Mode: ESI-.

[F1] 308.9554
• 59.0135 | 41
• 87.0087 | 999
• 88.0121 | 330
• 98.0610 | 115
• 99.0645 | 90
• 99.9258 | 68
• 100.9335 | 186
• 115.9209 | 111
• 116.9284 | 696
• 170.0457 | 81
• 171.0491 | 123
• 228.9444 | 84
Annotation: Likely inorganic or metal-containing ion. This scan alone may not settle the call. The spectrum may be mixed. Eluted at 486 s. Collision energy 40.

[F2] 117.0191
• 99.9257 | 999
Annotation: Composition C4H5O4-; not identified further. The spectrum may be mixed. Eluted at 491 s. Collision energy 40.

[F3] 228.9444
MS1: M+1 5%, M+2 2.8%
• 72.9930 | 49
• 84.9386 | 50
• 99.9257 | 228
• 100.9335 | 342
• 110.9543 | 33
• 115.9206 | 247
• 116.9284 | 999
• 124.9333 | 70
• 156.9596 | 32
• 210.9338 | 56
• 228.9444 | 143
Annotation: Likely inorganic or metal-containing ion. Eluted at 486 s. Collision energy 40.

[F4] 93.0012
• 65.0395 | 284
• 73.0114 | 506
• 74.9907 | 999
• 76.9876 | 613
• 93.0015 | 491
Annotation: Ion formula probably C2H5O2S-. Another ion of the same compound would help confirm this. The spectrum may be mixed. Eluted at 491 s. Collision energy 40.

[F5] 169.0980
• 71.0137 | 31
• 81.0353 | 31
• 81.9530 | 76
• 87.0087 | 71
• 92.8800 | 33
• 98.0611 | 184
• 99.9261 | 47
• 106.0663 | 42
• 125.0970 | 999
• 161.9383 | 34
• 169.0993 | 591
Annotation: Composition C8H13N2O2-; not identified further. The spectrum may be mixed. Eluted at 486 s. Collision energy 40.

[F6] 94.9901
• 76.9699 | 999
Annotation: Ion formula probably CH4O3P-. Much of the strong signal is not assigned to this ion. The spectrum may be mixed. Eluted at 493 s. Collision energy 40.

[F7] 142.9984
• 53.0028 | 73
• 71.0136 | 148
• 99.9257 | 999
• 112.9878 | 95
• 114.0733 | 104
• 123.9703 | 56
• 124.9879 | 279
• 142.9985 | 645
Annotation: Composition C5H3O5-; not identified further. The spectrum may be mixed. Eluted at 491 s. Collision energy 40.

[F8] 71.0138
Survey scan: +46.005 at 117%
• 51.0040 | 13
• 53.0029 | 68 C3HO- (loss of H2O)
• 55.0851 | 10
• 68.9981 | 19
• 71.0138 | 999 precursor
Annotation: Likely formula C3H4O2 ([M-H]-, ion C3H3O2-). Eluted at 491 s. Collision energy 40.
Possible structures for C3H4O2 [M-H]- (probability): Acrylic acid, C=CC(=O)O 30% | Malondialdehyde, O=CCC=O 10% | Methyl glyoxal, CC(=O)C=O 5% | other 55%

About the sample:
Mass spectrometer: Thermo Q Exactive HF-X Orbitrap
Run details: method: data-dependent MS/MS, negative mode; run type: pooled QC; material: Brain; chromatography: HILIC; SeQuant ZIC- pHILIC (150 x 2.1mm,5um)
Project: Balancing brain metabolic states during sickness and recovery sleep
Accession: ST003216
